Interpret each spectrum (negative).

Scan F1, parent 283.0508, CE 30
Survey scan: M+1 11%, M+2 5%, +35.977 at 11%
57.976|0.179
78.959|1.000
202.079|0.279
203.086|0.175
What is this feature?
Ranked ion formulas (unconfirmed): C9H17O6P2- 0.28. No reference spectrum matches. Retention 3.4 min.

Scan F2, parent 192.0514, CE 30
59.014|0.031
74.025|1.000 C2H4NO2-
89.025|0.022
91.056|0.020
102.020|0.139 C3H4NO3- loss of C3H6O3
110.036|0.034
120.046|0.087
135.981|0.155
148.040|0.137
164.057|0.020
Annotation?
Ion C6H10NO6-, likely [M-H]- of C6H11NO6; structure open. (p = 0.77) The spectrum may be mixed. Retention 3.4 min.
Structure candidates for C6H11NO6 [M-H]-, most likely first: 3,4,5,6-tetrahydroxy-6-(hydroxymethyl)piperidin-2-one, O=C1NC(O)(CO)C(O)C(O)C1O (0.17) | O=C1NC(O)(C(O)CO)C(O)C1O (0.04) | not listed (0.79)

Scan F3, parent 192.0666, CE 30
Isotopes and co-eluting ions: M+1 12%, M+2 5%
74.025|1.000 C2H4NO2-
What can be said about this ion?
Ion C10H10NO3-, likely [M-H]- of C10H11NO3; structure open. (p = 0.86). Retention 3.4 min.
Structure candidates for C10H11NO3 [M-H]-, most likely first: Phenylacetylglycine, O=C(O)CNC(=O)Cc1ccccc1 (0.34) | not listed (0.66)

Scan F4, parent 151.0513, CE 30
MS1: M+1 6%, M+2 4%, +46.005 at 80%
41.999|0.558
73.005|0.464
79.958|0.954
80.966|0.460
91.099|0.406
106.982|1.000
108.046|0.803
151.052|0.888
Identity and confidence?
Composition C7H7N2O2-; not identified further. A better scan would help confirm this. Much of the strong signal is not assigned to this ion. Retention 3.4 min.

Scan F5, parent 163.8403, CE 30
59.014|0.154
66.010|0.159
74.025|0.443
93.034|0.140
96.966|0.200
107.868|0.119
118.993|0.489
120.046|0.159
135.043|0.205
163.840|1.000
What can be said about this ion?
Formula: undetermined. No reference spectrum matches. The spectrum may be mixed. Retention 3.4 min.

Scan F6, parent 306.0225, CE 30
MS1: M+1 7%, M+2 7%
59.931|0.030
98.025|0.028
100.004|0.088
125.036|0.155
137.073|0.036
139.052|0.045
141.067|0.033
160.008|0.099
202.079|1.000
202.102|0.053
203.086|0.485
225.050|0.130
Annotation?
Low-mass fragments fit 125.036 C5H5N2O2-, 100.004 C3H2NO3-. Formula: undetermined. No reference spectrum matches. Retention 3.5 min.

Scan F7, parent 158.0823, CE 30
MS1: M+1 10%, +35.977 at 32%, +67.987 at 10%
55.910|0.148
58.030|0.135 C2H4NO-
97.066|0.326 C6H9O- loss of CH3NO2
113.061|0.473 C6H9O2- loss of CH3NO
114.092|0.331 C6H12NO- loss of CO2
123.903|0.194
132.031|0.172
158.083|1.000 C7H12NO3- (precursor)
Best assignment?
Ion C7H12NO3-, likely [M-H]- of C7H13NO3; structure open. (p = 0.84). Retention 3.4 min.
Structure candidates for C7H13NO3 [M-H]-, most likely first: 3-amino-5-methyl-2-oxohexanoic acid, CC(C)CC(N)C(=O)C(=O)O (0.07) | 7-amino-7-oxoheptanoic acid, NC(=O)CCCCCC(=O)O (0.04) | not listed (0.89)

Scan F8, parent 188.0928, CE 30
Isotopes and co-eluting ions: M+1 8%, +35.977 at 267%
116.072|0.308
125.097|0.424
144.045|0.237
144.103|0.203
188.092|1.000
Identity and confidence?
Ion C8H14NO4-, likely [M-H]- of C8H15NO4; structure open. Retention 3.5 min.

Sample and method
Instrument: Thermo Orbitrap Exploris 120
Study design: Untargeted metabolomics of wild-type and CRISPR TIGAR-knockout HT-29 Cl.16E goblet-like colon cells grown in bicarbonate-free DMEM with dialyzed serum. The design compares knockout with wild type, three biological replicates each, to see effects on the pentose phosphate pathway.
Run type: pooled QC
Sample: chromatography: HILIC; ACQUITY UPLC BEH Amide (150 x 2.1 mm, 1.7 μm); material: Tumor cells
Data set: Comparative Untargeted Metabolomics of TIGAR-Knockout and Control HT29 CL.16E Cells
